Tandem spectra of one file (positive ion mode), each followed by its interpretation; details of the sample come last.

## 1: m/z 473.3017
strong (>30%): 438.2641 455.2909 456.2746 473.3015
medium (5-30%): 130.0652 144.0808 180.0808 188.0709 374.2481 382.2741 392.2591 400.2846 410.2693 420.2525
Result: Likely formula C27H40N2O5 ([M+H]+, ion C27H41N2O5+). Eluted at 6.1 min.
Assigned peaks: m/z 473.3015 C27H41N2O5+ (precursor); m/z 456.2746 C27H38NO5+ (loss of NH3); m/z 455.2909 C27H39N2O4+ (loss of H2O); m/z 438.2641 C27H36NO4+ (loss of H2O + NH3); m/z 420.2525 C27H34NO3+ (loss of 2 H2O + NH3); m/z 410.2693 C26H36NO3+ (loss of CH5NO2); m/z 400.2846 C25H38NO3+ (loss of C2H3NO2); m/z 392.2591 C26H34NO2+ (loss of CH7NO3); m/z 382.2741 C25H36NO2+ (loss of C2H5NO3); m/z 374.2481 C26H32NO+ (loss of CH9NO4); m/z 188.0709 C11H10NO2+; m/z 180.0808 C13H10N+; m/z 144.0808 C10H10N+; m/z 130.0652 C9H8N+

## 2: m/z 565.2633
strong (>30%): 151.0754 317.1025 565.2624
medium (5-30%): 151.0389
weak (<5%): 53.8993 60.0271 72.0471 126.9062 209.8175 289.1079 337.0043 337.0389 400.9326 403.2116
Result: Likely formula C29H40O11 ([M+H]+, ion C29H41O11+). Class: Steroids and steroid derivatives. This scan alone may not settle the call. Eluted at 6.1 min.
Assigned peaks: m/z 565.2624 C29H41O11+ (precursor); m/z 403.2116 C23H31O6+ (loss of C6H10O5); m/z 317.1025 C17H17O6+; m/z 289.1079 C16H17O5+; m/z 151.0754 C9H11O2+; m/z 151.0389 C8H7O3+
Structure candidates for C29H40O11 [M+H]+, most likely first: CC12CCC(=O)C=C1CCC1C2CCC2(C)C(C(=O)OC3OC(COC(=O)CC(=O)O)C(O)C(O)C3O)CCC12 (in silico) (0.16); none of these (0.84)

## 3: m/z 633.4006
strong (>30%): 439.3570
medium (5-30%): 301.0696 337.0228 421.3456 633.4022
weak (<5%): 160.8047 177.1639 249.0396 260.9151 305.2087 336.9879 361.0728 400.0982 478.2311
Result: Likely formula C36H56O9 ([M+H]+, ion C36H57O9+). Eluted at 6.1 min.
Assigned peaks: m/z 633.4022 C36H57O9+ (precursor); m/z 439.3570 C30H47O2+ (loss of C6H10O7); m/z 421.3456 C30H45O+
Structure candidates for C36H56O9 [M+H]+, most likely first: CC1(CO)CCC2(C)CCC3(C)C(=CC(=O)C4C5(C)CCC(OC6OC(C(=O)O)C(O)C(O)C6O)C(C)(C)C5CCC43C)C2C1 (in silico) (0.15); Cloversaponin I, CC1(C)CC(=O)C2(C)CCC3(C)C(=CCC4C5(C)CCC(OC6OC(C(=O)O)C(O)C(O)C6O)C(C)(CO)C5CCC43C)C2C1 (0.04); none of these (0.81)

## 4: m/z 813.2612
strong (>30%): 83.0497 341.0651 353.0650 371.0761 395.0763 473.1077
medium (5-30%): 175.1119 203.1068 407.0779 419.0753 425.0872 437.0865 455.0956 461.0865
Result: Likely formula C40H44O18 ([M+H]+, ion C40H45O18+). Class: Flavonoids. This scan alone may not settle the call. Eluted at 5.7 min.
Assigned peaks: m/z 473.1077 C23H21O11+; m/z 461.0865 C25H17O9+; m/z 437.0865 C23H17O9+; m/z 425.0872 C22H17O9+; m/z 419.0753 C23H15O8+; m/z 395.0763 C21H15O8+; m/z 371.0761 C19H15O8+; m/z 353.0650 C19H13O7+; m/z 341.0651 C18H13O7+; m/z 203.1068 C13H15O2+; m/z 175.1119 C12H15O+; m/z 83.0497 C5H7O+

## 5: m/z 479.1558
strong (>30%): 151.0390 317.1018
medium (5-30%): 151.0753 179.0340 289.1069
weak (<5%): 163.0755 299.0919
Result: Likely formula C23H26O11 ([M+H]+, ion C23H27O11+). Class: Isoflavonoids. Eluted at 5.9 min.
Assigned peaks: m/z 317.1018 C17H17O6+ (loss of C6H10O5); m/z 289.1069 C16H17O5+ (loss of C7H10O6); m/z 179.0340 C9H7O4+; m/z 151.0753 C9H11O2+; m/z 151.0390 C8H7O3+

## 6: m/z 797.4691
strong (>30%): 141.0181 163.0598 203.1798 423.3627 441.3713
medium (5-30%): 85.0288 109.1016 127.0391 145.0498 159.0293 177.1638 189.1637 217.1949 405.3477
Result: [M+H]+ of C42H68O14; a weak lead is Soyasaponin III, CC1(C)CC(O)C2(C)CCC3(C)C(=CCC4C5(C)CCC(OC6OC(C(=O)O)C(O)C(O)C6OC6OC(CO)C(O)C(O)C6O)C(C)(CO)C5CCC43C)C2C1 or something close to it. Eluted at 6.2 min.
Assigned peaks: m/z 423.3627 C30H47O+; m/z 217.1949 C16H25+; m/z 203.1798 C15H23+; m/z 189.1637 C14H21+; m/z 177.1638 C13H21+; m/z 163.0598 C6H11O5+; m/z 159.0293 C6H7O5+; m/z 145.0498 C6H9O4+; m/z 141.0181 C6H5O4+; m/z 127.0391 C6H7O3+; m/z 109.1016 C8H13+; m/z 85.0288 C4H5O2+
Structure candidates for C42H68O14 [M+H]+, most likely first: Soyasaponin III, CC1(C)CC(O)C2(C)CCC3(C)C(=CCC4C5(C)CCC(OC6OC(C(=O)O)C(O)C(O)C6OC6OC(CO)C(O)C(O)C6O)C(C)(CO)C5CCC43C)C2C1 (0.29); none of these (0.71)

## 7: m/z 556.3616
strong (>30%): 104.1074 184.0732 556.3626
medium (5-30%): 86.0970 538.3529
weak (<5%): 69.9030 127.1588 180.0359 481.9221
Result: Tentatively the lipid LPC 18:0;O2 (C26H54NO9P, [M+H]+). Eluted at 6.7 min.
Assigned peaks: m/z 556.3626 C26H55NO9P+ (precursor); m/z 184.0732 C5H15NO4P+; m/z 104.1074 C5H14NO+; m/z 86.0970 C5H12N+

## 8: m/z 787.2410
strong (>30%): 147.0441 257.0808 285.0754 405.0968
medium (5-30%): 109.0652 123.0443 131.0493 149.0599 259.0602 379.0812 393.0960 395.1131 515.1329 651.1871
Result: Tentative composition C45H39O13+. Eluted at 6.0 min.
Assigned peaks: m/z 651.1871 C37H31O11+ (loss of C8H8O2); m/z 515.1329 C29H23O9+; m/z 405.0968 C23H17O7+; m/z 395.1131 C22H19O7+; m/z 393.0960 C22H17O7+; m/z 379.0812 C21H15O7+; m/z 285.0754 C16H13O5+; m/z 259.0602 C14H11O5+; m/z 257.0808 C15H13O4+; m/z 149.0599 C9H9O2+; m/z 147.0441 C9H7O2+; m/z 131.0493 C9H7O+; m/z 123.0443 C7H7O2+; m/z 109.0652 C7H9O+

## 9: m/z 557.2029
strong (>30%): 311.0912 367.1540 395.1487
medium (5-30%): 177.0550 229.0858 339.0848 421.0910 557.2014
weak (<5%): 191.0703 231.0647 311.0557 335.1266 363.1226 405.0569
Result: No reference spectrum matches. Formula candidates: C30H29N4O7+ (score 0.15, explains 89%). Eluted at 5.6 min.

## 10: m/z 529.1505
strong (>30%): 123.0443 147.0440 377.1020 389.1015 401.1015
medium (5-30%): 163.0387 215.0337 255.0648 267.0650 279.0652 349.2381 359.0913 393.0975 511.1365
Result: Likely formula C30H24O9 ([M+H]+, ion C30H25O9+). Eluted at 6.3 min.
Assigned peaks: m/z 401.1015 C24H17O6+ (loss of C6H8O3); m/z 393.0975 C22H17O7+ (loss of C8H8O2); m/z 389.1015 C23H17O6+ (loss of C7H8O3); m/z 377.1020 C22H17O6+ (loss of C8H8O3); m/z 359.0913 C22H15O5+ (loss of C8H10O4); m/z 279.0652 C17H11O4+; m/z 267.0650 C16H11O4+; m/z 255.0648 C15H11O4+; m/z 215.0337 C12H7O4+; m/z 163.0387 C9H7O3+; m/z 147.0440 C9H7O2+; m/z 123.0443 C7H7O2+

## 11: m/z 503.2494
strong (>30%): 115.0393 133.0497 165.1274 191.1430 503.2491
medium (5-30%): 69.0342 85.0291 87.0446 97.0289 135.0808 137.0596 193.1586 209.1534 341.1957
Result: Tentative composition C24H39O11+. Eluted at 5.7 min.
Assigned peaks: m/z 503.2491 C24H39O11+ (precursor); m/z 341.1957 C18H29O6+ (loss of C6H10O5); m/z 209.1534 C13H21O2+; m/z 193.1586 C13H21O+; m/z 191.1430 C13H19O+; m/z 165.1274 C11H17O+; m/z 137.0596 C8H9O2+; m/z 135.0808 C9H11O+; m/z 133.0497 C5H9O4+; m/z 115.0393 C5H7O3+; m/z 97.0289 C5H5O2+; m/z 87.0446 C4H7O2+; m/z 85.0291 C4H5O2+; m/z 69.0342 C4H5O+

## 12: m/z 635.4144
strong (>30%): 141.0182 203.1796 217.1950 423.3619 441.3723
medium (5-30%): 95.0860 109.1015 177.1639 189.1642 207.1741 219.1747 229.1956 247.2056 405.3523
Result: Likely formula C36H58O9 ([M+H]+, ion C36H59O9+). Eluted at 6.7 min.
Assigned peaks: m/z 441.3723 C30H49O2+ (loss of C6H10O7); m/z 423.3619 C30H47O+; m/z 405.3523 C30H45+; m/z 247.2056 C17H27O+; m/z 229.1956 C17H25+; m/z 219.1747 C15H23O+; m/z 217.1950 C16H25+; m/z 207.1741 C14H23O+; m/z 203.1796 C15H23+; m/z 189.1642 C14H21+; m/z 177.1639 C13H21+; m/z 141.0182 C6H5O4+; m/z 109.1015 C8H13+; m/z 95.0860 C7H11+
Structure candidates for C36H58O9 [M+H]+, most likely first: soyasapogenol B 3-O-beta-glucuronide, CC1(C)CC(O)C2(C)CCC3(C)C(=CCC4C5(C)CCC(OC6OC(C(=O)O)C(O)C(O)C6O)C(C)(CO)C5CCC43C)C2C1 (0.17); none of these (0.83)

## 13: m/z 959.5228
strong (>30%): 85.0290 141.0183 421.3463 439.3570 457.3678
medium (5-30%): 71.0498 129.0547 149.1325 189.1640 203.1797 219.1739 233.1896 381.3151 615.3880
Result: [M+H]+ of C48H78O19; a weak lead is soyasaponin A3, CC1OC(OC2C(OC3C(OC4CCC5(C)C(CCC6(C)C5CC=C5C7CC(C)(C)C(O)C(O)C7(C)CCC56C)C4(C)CO)OC(C(=O)O)C(O)C3O)OC(CO)C(O)C2O)C(O)C(O)C1O or something close to it. Eluted at 6.0 min.
Assigned peaks: m/z 615.3880 C36H55O8+; m/z 457.3678 C30H49O3+; m/z 439.3570 C30H47O2+; m/z 421.3463 C30H45O+; m/z 381.3151 C27H41O+; m/z 233.1896 C16H25O+; m/z 219.1739 C15H23O+; m/z 203.1797 C15H23+; m/z 189.1640 C14H21+; m/z 149.1325 C11H17+; m/z 141.0183 C6H5O4+; m/z 129.0547 C6H9O3+; m/z 85.0290 C4H5O2+; m/z 71.0498 C4H7O+
Structure candidates for C48H78O19 [M+H]+, most likely first: CC1OC(OC2C(OC3C(OC4CCC5(C)C(CCC6(C)C5CC=C5C7CC(C)(CO)CC(O)C7(C)CCC56C)C4(C)CO)OC(C(=O)O)C(O)C3O)OC(CO)C(O)C2O)C(O)C(O)C1O (0.20); soyasaponin A3, CC1OC(OC2C(OC3C(OC4CCC5(C)C(CCC6(C)C5CC=C5C7CC(C)(C)C(O)C(O)C7(C)CCC56C)C4(C)CO)OC(C(=O)O)C(O)C3O)OC(CO)C(O)C2O)C(O)C(O)C1O (0.10); none of these (0.70)

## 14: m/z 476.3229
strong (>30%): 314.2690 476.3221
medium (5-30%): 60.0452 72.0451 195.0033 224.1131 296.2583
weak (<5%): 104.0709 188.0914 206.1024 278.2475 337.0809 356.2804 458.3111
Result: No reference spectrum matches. Formula candidates: C24H46NO8+ (score 0.64, explains 68%). Top candidate: [M+H]+ of C24H45NO8. If C24H46NO8+: main product ions: 356.2804 C20H38NO4+, 314.2690 C18H36NO3+, 296.2583 C18H34NO2+, 278.2475 C18H32NO+, 224.1131 C8H18NO6+, 206.1024 C8H16NO5+, 104.0709 C4H10NO2+, 72.0451 C3H6NO+, 60.0452 C2H6NO+. Eluted at 6.5 min.

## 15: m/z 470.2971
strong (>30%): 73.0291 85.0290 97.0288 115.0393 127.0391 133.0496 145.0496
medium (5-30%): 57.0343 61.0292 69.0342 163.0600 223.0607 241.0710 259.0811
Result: Likely formula C21H40O10 ([M+NH4]+, ion C21H44NO10+). Eluted at 6.3 min.
Assigned peaks: m/z 241.0710 C11H13O6+; m/z 223.0607 C11H11O5+; m/z 163.0600 C6H11O5+; m/z 145.0496 C6H9O4+; m/z 133.0496 C5H9O4+; m/z 127.0391 C6H7O3+; m/z 115.0393 C5H7O3+; m/z 97.0288 C5H5O2+; m/z 85.0290 C4H5O2+; m/z 73.0291 C3H5O2+; m/z 69.0342 C4H5O+; m/z 61.0292 C2H5O2+; m/z 57.0343 C3H5O+

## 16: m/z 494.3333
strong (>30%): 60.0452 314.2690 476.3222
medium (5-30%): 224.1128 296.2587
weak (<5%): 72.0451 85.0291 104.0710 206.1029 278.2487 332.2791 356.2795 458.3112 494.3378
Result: Likely formula C24H47NO9 ([M+H]+, ion C24H48NO9+). Eluted at 5.9 min.
Assigned peaks: m/z 494.3378 C24H48NO9+ (precursor); m/z 476.3222 C24H46NO8+ (loss of H2O); m/z 356.2795 C20H38NO4+ (loss of C4H10O5); m/z 314.2690 C18H36NO3+ (loss of C6H12O6); m/z 296.2587 C18H34NO2+ (loss of C6H14O7); m/z 224.1128 C8H18NO6+; m/z 206.1029 C8H16NO5+; m/z 104.0710 C4H10NO2+; m/z 60.0452 C2H6NO+

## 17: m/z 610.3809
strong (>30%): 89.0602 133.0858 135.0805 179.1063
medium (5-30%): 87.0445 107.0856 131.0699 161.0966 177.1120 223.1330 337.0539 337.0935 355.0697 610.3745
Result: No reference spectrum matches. Formula candidates: C29H56NO12+ (score 0.09, explains 72%). By mass alone: 135.0805 C9H11O+, 133.0858 C6H13O3+, 131.0699 C6H11O3+, 107.0856 C8H11+, 89.0602 C4H9O2+, 87.0445 C4H7O2+. Often a marker: 133.0858 (polyethylene glycol unit), 89.0602 (polyethylene glycol unit); isomers are possible. Eluted at 6.5 min.

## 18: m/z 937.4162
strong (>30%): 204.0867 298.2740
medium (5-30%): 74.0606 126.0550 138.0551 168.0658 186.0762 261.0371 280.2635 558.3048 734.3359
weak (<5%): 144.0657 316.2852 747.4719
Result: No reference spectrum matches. No confident formula. Neutral losses: C8H13NO5 to 734.3359. By mass alone: 168.0658 C8H10NO3+, 138.0551 C7H8NO2+, 126.0550 C6H8NO2+. Eluted at 6.6 min.

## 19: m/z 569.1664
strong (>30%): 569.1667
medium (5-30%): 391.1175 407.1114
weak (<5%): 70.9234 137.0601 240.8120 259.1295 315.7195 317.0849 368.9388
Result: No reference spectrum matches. Formula candidates: C30H25N4O8+ (score 0.08, explains 64%). By mass alone: 137.0601 C8H9O2+. Eluted at 5.6 min.

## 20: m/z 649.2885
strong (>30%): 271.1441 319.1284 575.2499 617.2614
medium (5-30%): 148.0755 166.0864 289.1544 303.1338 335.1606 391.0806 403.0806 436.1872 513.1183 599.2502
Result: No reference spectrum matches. No confident formula. Neutral losses: CH4O to 617.2614. By mass alone: 166.0864 C9H12NO2+. Eluted at 5.7 min.

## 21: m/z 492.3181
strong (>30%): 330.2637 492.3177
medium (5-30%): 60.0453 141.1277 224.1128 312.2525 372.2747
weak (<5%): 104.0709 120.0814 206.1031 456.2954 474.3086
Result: Tentative composition C24H46NO9+. Eluted at 5.8 min.
Assigned peaks: m/z 492.3177 C24H46NO9+ (precursor); m/z 372.2747 C20H38NO5+ (loss of C4H8O4); m/z 330.2637 C18H36NO4+ (loss of C6H10O5); m/z 312.2525 C18H34NO3+ (loss of C6H12O6); m/z 224.1128 C8H18NO6+; m/z 206.1031 C8H16NO5+; m/z 141.1277 C9H17O+; m/z 60.0453 C2H6NO+

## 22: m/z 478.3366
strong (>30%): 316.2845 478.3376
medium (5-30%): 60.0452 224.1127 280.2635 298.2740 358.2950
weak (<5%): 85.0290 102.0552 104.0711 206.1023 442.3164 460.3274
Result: Tentatively the lipid HexCer 18:0;O2 (C24H47NO8, [M+H]+). Eluted at 6.7 min.
Assigned peaks: m/z 478.3376 C24H48NO8+ (precursor); m/z 358.2950 C20H40NO4+ (loss of C4H8O4); m/z 316.2845 C18H38NO3+ (loss of C6H10O5); m/z 298.2740 C18H36NO2+ (loss of C6H12O6); m/z 280.2635 C18H34NO+ (loss of C6H14O7); m/z 224.1127 C8H18NO6+; m/z 60.0452 C2H6NO+

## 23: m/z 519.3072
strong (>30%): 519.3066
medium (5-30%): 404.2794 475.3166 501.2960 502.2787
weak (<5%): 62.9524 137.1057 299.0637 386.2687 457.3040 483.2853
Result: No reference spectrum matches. Formula candidates: C28H43N2O7+ (score 0.65, explains 87%). If C28H43N2O7+: fragments: 502.2787 C28H40NO7+, 501.2960 C28H41N2O6+, 483.2853 C28H39N2O5+, 475.3166 C27H43N2O5+, 404.2794 C24H38NO4+, 386.2687 C24H36NO3+. Neutral losses: H2O to 501.2960, CO2 to 475.3166. Eluted at 5.8 min.

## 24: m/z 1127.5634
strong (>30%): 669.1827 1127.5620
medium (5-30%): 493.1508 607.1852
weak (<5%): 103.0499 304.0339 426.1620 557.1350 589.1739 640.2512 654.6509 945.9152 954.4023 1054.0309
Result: Ion formula C54H88NaO23+; adduct and structure open. This scan alone may not settle the call. Eluted at 6.2 min.

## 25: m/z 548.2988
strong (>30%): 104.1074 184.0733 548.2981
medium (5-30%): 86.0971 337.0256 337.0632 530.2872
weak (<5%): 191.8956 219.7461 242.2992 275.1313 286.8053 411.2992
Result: Tentative composition C26H47NO9P+. This spectrum alone may not be enough to confirm it. Eluted at 6.3 min.
Assigned peaks: m/z 548.2981 C26H47NO9P+ (precursor); m/z 530.2872 C26H45NO8P+ (loss of H2O); m/z 184.0733 C5H15NO4P+; m/z 104.1074 C5H14NO+; m/z 86.0971 C5H12N+

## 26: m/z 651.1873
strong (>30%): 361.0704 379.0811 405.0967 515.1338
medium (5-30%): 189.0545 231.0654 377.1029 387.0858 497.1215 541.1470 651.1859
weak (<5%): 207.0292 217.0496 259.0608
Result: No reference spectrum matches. Formula candidates: C37H31O11+ (score 0.13, explains 91%); C38H27N4O7+ (score 0.10, explains 96%). Eluted at 5.7 min.

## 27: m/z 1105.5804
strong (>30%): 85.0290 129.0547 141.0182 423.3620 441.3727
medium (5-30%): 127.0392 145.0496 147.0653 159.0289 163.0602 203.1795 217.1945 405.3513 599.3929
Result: Likely formula C54H88O23 ([M+H]+, ion C54H89O23+). Eluted at 6.2 min.
Assigned peaks: m/z 441.3727 C30H49O2+; m/z 423.3620 C30H47O+; m/z 405.3513 C30H45+; m/z 217.1945 C16H25+; m/z 203.1795 C15H23+; m/z 163.0602 C6H11O5+; m/z 159.0289 C6H7O5+; m/z 147.0653 C6H11O4+; m/z 145.0496 C6H9O4+; m/z 141.0182 C6H5O4+; m/z 129.0547 C6H9O3+; m/z 127.0392 C6H7O3+; m/z 85.0290 C4H5O2+
Structure candidates for C54H88O23 [M+H]+, most likely first: Primulic acid, CC1OC(OC2C(OC3CCC4(C)C(CCC5(C)C4CC=C4C6CC(C)(C)CCC6(CO)C(O)CC45C)C3(C)C)OC(C(=O)O)C(OC3OC(COC4OC(CO)C(O)C(O)C4O)C(O)C(O)C3O)C2O)C(O)C(O)C1O (0.26); CC1OC(OC2C(OC3OC(CO)C(O)C(O)C3OC3OC(CO)C(O)C(O)C3O)OC(C(=O)OC3CCC4(C)C(CCC5(C)C4CC=C4C6CC(C)(C)CCC6(CO)C(O)CC45C)C3(C)C)C(O)C2O)C(O)C(O)C1O (0.06); none of these (0.68)

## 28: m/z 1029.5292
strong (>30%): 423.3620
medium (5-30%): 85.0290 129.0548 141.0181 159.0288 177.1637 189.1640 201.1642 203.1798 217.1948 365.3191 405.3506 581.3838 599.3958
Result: Likely Pisumsaponin I, CC1OC(OC2C(OC3C(OC4CCC5(C)C(CCC6(C)C5CC=C5C7CC(C)(C)CC(OC(=O)CC(=O)O)C7(C)CCC56C)C4(C)CO)OC(C(=O)O)C(O)C3O)OC(CO)C(O)C2O)C(O)C(O)C1O or a close isomer (C51H80O21, [M+H]+). Class: Prenol lipids. Eluted at 6.4 min.
Assigned peaks: m/z 599.3958 C36H55O7+; m/z 581.3838 C36H53O6+; m/z 423.3620 C30H47O+; m/z 405.3506 C30H45+; m/z 217.1948 C16H25+; m/z 203.1798 C15H23+; m/z 201.1642 C15H21+; m/z 189.1640 C14H21+; m/z 177.1637 C13H21+; m/z 159.0288 C6H7O5+; m/z 141.0181 C6H5O4+; m/z 129.0548 C6H9O3+; m/z 85.0290 C4H5O2+
Structure candidates for C51H80O21 [M+H]+, most likely first: Pisumsaponin I, CC1OC(OC2C(OC3C(OC4CCC5(C)C(CCC6(C)C5CC=C5C7CC(C)(C)CC(OC(=O)CC(=O)O)C7(C)CCC56C)C4(C)CO)OC(C(=O)O)C(O)C3O)OC(CO)C(O)C2O)C(O)C(O)C1O (0.08); 3-(4'O-Malonyl)Rha(1-2)Gal(1-2)GluA-Soyasaponenol B( NMR), CC1OC(OC2C(OC3C(OC4CCC5(C)C(CCC6(C)C5CC=C5C7CC(C)(C)CC(O)C7(C)CCC56C)C4(C)CO)OC(C(=O)O)C(O)C3O)OC(CO)C(O)C2O)C(O)C(O)C1OC(=O)CC(=O)O (0.06); none of these (0.86)

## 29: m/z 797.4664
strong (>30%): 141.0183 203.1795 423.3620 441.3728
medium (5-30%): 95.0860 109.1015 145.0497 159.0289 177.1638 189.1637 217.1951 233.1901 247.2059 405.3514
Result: [M+H]+ of C42H68O14; a weak lead is Soyasaponin III, CC1(C)CC(O)C2(C)CCC3(C)C(=CCC4C5(C)CCC(OC6OC(C(=O)O)C(O)C(O)C6OC6OC(CO)C(O)C(O)C6O)C(C)(CO)C5CCC43C)C2C1 or something close to it. Eluted at 6.7 min.
Assigned peaks: m/z 441.3728 C30H49O2+; m/z 423.3620 C30H47O+; m/z 405.3514 C30H45+; m/z 247.2059 C17H27O+; m/z 233.1901 C16H25O+; m/z 217.1951 C16H25+; m/z 203.1795 C15H23+; m/z 189.1637 C14H21+; m/z 177.1638 C13H21+; m/z 159.0289 C6H7O5+; m/z 145.0497 C6H9O4+; m/z 141.0183 C6H5O4+; m/z 109.1015 C8H13+; m/z 95.0860 C7H11+
Structure candidates for C42H68O14 [M+H]+, most likely first: Soyasaponin III, CC1(C)CC(O)C2(C)CCC3(C)C(=CCC4C5(C)CCC(OC6OC(C(=O)O)C(O)C(O)C6OC6OC(CO)C(O)C(O)C6O)C(C)(CO)C5CCC43C)C2C1 (0.29); none of these (0.71)

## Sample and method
Sample origin: Dalbergia ecastaphyllum
Instrument: Orbitrap Fusion
Setting: botanical garden, adult live plants
Project: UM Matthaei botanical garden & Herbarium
Keywords: Plant peptides
Accession: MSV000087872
